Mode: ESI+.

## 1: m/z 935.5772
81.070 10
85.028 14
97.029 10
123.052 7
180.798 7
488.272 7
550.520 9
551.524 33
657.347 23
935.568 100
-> Low-mass fragments fit 97.029 C5H5O2+, 85.028 C4H5O2+, 81.070 C6H9+. Retention time: 9.1 min.

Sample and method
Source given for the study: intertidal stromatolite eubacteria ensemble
MS platform: Q Exactive
Study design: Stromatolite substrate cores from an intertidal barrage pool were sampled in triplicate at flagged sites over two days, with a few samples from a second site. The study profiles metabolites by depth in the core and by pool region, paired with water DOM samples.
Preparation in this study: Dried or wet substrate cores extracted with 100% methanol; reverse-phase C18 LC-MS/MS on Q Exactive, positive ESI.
Extract: methanol (100%)
Material: stromatolite substrate core
Setting: Lower of pool
Core depth: top
Time: day 2
Method: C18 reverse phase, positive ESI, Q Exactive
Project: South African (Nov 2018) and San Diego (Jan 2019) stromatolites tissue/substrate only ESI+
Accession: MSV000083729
